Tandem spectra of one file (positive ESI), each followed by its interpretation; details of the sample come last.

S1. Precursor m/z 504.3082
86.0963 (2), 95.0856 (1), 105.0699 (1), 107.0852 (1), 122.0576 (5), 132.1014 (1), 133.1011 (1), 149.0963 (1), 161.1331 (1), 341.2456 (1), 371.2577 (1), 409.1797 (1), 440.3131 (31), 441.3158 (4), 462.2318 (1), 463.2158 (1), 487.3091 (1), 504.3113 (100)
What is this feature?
The ion is C27H47KNO5+. Another ion of the same compound would help confirm this. It comes off at 4.9 min.

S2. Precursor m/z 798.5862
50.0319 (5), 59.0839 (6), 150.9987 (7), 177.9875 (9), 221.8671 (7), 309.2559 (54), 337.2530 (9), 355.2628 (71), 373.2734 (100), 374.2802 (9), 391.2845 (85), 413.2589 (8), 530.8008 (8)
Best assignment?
Likely 12-Ketolithocholic acid, CC(CCC(=O)O)C1CCC2C3CCC4CC(O)CCC4(C)C3CC(=O)C12C or a close isomer (C24H38O4, [2M+NH4]+). Class: Steroids and steroid derivatives. Another ion of the same compound would help confirm this. It comes off at 5.4 min.
Fragment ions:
  337.2530 = C24H33O+
  355.2628 = C24H35O2+
  373.2734 = C24H37O3+
  391.2845 = C24H39O4+

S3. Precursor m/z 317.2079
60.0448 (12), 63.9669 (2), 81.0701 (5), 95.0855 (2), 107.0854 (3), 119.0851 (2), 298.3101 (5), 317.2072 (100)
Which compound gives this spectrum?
The ion is C18H30NaO3+. Another ion of the same compound would help confirm this. It comes off at 6.4 min.

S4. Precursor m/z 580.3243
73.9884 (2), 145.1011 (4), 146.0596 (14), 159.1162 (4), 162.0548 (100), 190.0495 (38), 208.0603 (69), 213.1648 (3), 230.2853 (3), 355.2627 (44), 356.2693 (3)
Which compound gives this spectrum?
Tentative formulas, best first: C27H51NO10P+ (89% of fragment height); C32H47NNaO7+ (89% of fragment height). Top candidate: [M+H]+ of C27H50NO10P. Under C27H51NO10P+: peaks explained: 355.2627 C24H35O2+, 208.0603 C10H10NO4+, 190.0495 C10H8NO3+, 162.0548 C9H8NO2+, 146.0596 C9H8NO+. It comes off at 5.6 min.

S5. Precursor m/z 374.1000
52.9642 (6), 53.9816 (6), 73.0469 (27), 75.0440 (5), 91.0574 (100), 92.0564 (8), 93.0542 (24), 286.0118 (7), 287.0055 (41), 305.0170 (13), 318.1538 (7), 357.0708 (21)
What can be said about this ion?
Small ions: 93.0542 C3H9O3+, 75.0440 C3H7O2+. It comes off at 8.3 min.

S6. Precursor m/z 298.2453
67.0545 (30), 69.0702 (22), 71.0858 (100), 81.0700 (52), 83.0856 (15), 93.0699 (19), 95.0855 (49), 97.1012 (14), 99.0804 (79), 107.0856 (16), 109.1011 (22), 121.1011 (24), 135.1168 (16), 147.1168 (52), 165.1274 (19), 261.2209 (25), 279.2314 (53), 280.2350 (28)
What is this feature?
Best ion formula, uncertain: C18H33O3+. The selected precursor is its M+1 isotope peak. It comes off at 5.6 min.

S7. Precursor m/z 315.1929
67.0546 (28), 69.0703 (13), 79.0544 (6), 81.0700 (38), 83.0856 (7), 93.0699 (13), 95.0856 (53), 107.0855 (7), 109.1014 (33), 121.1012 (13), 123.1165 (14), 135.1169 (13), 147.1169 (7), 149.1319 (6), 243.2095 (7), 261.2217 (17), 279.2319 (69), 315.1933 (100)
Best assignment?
Best ion formula, uncertain: C18H28NaO3+. It comes off at 5.9 min.
Fragment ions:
  67.0546 = C5H7+
  69.0703 = C5H9+
  79.0544 = C6H7+
  81.0700 = C6H9+
  83.0856 = C6H11+
  93.0699 = C7H9+
  95.0856 = C7H11+
  107.0855 = C8H11+
  109.1014 = C8H13+
  121.1012 = C9H13+
  123.1165 = C9H15+
  135.1169 = C10H15+
  147.1169 = C11H15+
  149.1319 = C11H17+
  315.1933 = C18H28NaO3+ (precursor)

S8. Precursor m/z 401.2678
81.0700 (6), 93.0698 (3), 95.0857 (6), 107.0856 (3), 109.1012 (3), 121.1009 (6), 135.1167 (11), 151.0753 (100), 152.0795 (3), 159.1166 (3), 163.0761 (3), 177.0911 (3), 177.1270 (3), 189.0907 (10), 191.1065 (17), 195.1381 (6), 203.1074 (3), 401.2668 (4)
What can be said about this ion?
C25H37O4+; most likely C25H36O4 as [M+H]+. No structure assigned. It comes off at 6.8 min.
Structure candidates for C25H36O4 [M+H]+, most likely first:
  11'-carboxy-gamma-tocotrienol, CC(=CCCC1(C)CCc2cc(O)c(C)c(C)c2O1)CCC=C(C)CCC(=O)O, p=51%
  CCCOC(=O)C(C)=CCCC(C)=CCCC1(C)CCc2cc(O)cc(C)c2O1, p=8%
  not listed, p=41%
Fragment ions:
  81.0700 = C6H9+
  95.0857 = C7H11+
  121.1009 = C9H13+
  135.1167 = C10H15+
  151.0753 = C9H11O2+
  189.0907 = C12H13O2+
  191.1065 = C12H15O2+
  195.1381 = C12H19O2+
  401.2668 = C25H37O4+ (precursor)

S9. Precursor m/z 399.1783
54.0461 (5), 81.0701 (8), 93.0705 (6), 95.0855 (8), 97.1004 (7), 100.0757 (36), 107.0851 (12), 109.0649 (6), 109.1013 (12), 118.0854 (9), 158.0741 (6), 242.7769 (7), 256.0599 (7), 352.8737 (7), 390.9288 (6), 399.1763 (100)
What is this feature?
Small ions: 109.1013 C8H13+, 109.0649 C7H9O+, 107.0851 C8H11+, 100.0757 C5H10NO+, 95.0855 C7H11+, 93.0705 C7H9+, 81.0701 C6H9+. It comes off at 5.9 min.

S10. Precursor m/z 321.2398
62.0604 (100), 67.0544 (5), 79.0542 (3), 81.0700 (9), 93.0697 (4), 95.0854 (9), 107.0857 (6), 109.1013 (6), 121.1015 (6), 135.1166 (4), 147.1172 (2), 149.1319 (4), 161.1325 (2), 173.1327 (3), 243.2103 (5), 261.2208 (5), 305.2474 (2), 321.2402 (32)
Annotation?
Best ion formula, uncertain: C18H34NaO3+. Another ion of the same compound would help confirm this. Some main peaks are unassigned, so the spectrum may be mixed. It comes off at 6.5 min.

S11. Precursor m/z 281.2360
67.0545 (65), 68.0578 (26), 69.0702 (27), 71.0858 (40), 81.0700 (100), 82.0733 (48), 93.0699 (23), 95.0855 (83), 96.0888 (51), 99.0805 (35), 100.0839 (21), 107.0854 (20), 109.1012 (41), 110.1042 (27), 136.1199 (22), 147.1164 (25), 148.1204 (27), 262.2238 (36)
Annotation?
Small ions: 81.0700 C6H9+, 71.0858 C5H11+, 69.0702 C5H9+, 67.0545 C5H7+. It comes off at 6.9 min.

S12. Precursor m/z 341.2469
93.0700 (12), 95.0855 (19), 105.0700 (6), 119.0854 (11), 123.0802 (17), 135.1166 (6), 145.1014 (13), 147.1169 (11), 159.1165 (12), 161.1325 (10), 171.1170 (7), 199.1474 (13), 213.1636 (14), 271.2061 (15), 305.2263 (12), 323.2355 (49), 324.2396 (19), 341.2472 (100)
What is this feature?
Tentatively C#CC1(C(C)=O)CCC2C3CC=C4CC(O)CCC4(C)C3CCC21C (C23H32O2, [M+H]+). It comes off at 5.5 min.
Structure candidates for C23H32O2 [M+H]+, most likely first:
  C#CC1(C(C)=O)CCC2C3CC=C4CC(O)CCC4(C)C3CCC21C, p=55%
  not listed, p=45%
Fragment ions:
  93.0700 = C7H9+
  95.0855 = C7H11+
  105.0700 = C8H9+
  119.0854 = C9H11+
  123.0802 = C8H11O+
  135.1166 = C10H15+
  145.1014 = C11H13+
  147.1169 = C11H15+
  159.1165 = C12H15+
  161.1325 = C12H17+
  171.1170 = C13H15+
  199.1474 = C15H19+
  213.1636 = C16H21+
  271.2061 = C19H27O+ (C4H6O lost)
  305.2263 = C23H29+ (2 H2O lost)
  323.2355 = C23H31O+ (H2O lost)
  341.2472 = C23H33O2+ (precursor)

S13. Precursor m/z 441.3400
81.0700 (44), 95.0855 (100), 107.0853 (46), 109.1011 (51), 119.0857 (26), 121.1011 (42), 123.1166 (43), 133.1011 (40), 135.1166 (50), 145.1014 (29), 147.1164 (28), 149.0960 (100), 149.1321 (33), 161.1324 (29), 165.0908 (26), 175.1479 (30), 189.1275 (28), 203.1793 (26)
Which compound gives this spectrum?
Small ions: 161.1324 C12H17+, 149.1321 C11H17+, 149.0960 C10H13O+, 147.1164 C11H15+, 145.1014 C11H13+, 135.1166 C10H15+, 133.1011 C10H13+, 123.1166 C9H15+, 121.1011 C9H13+, 119.0857 C9H11+, 109.1011 C8H13+, 107.0853 C8H11+, 95.0855 C7H11+, 81.0700 C6H9+. Tentative formulas, best first: C26H49O3S+ (100% of fragment height). It comes off at 5.5 min.

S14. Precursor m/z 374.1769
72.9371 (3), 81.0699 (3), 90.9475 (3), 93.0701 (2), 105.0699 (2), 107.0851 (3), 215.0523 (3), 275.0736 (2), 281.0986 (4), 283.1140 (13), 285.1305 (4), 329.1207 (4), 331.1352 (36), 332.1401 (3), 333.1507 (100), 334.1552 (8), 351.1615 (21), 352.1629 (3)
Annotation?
Likely metal adduct ion. It comes off at 6.3 min.

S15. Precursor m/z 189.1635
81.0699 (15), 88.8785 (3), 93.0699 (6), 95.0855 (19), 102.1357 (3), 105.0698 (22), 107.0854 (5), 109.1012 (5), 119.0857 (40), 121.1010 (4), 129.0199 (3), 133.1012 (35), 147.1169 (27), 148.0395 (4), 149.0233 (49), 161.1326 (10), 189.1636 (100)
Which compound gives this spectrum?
The ion is C14H21+. It comes off at 7.1 min.
Structure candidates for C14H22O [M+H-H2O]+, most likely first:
  C=C(C)C1CCC2(C)CCC(O)C=C2C1, p=7%
  CC1(O)CCC2C=CCC3C(C21)C3(C)C (in silico), p=3%
  CC1=CC2(C=CC(C)O2)C(C(C)C)CC1, p=3%
  not listed, p=87%
Fragment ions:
  81.0699 = C6H9+
  93.0699 = C7H9+ (C7H12 lost)
  95.0855 = C7H11+ (C7H10 lost)
  105.0698 = C8H9+ (C6H12 lost)
  107.0854 = C8H11+ (C6H10 lost)
  109.1012 = C8H13+ (C6H8 lost)
  119.0857 = C9H11+ (C5H10 lost)
  121.1010 = C9H13+ (C5H8 lost)
  133.1012 = C10H13+ (C4H8 lost)
  147.1169 = C11H15+ (C3H6 lost)
  161.1326 = C12H17+ (C2H4 lost)
  189.1636 = C14H21+ (precursor)

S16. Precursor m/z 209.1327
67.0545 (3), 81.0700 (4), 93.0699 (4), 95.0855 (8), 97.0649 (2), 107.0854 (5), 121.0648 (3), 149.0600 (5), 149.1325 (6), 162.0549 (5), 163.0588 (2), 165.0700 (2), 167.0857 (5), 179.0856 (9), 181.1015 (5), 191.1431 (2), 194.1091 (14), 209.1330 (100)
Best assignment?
Best ion formula, uncertain: C16H17+. It comes off at 5.0 min.
Fragment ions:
  67.0545 = C5H7+
  81.0700 = C6H9+
  93.0699 = C7H9+
  95.0855 = C7H11+
  107.0854 = C8H11+
  165.0700 = C13H9+ (C3H8 lost)
  167.0857 = C13H11+ (C3H6 lost)
  179.0856 = C14H11+ (C2H6 lost)
  181.1015 = C14H13+ (C2H4 lost)
  194.1091 = C15H14+•
  209.1330 = C16H17+ (precursor)

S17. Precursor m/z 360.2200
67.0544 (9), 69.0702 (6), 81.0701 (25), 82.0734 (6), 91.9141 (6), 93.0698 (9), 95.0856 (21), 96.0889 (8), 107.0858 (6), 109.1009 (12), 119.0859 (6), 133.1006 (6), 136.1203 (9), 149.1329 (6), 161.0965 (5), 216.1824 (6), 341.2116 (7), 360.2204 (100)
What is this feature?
Small ions: 149.1329 C11H17+, 133.1006 C10H13+, 119.0859 C9H11+, 109.1009 C8H13+, 107.0858 C8H11+, 95.0856 C7H11+, 93.0698 C7H9+, 81.0701 C6H9+, 69.0702 C5H9+, 67.0544 C5H7+. It comes off at 5.8 min.

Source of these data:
Sample origin: Homo sapiens
MS platform: Q Exactive
Preparation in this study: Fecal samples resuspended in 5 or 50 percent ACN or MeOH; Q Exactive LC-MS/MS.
Extract: 5% methanol
Material: feces
Title: Fecal characterization test dataset
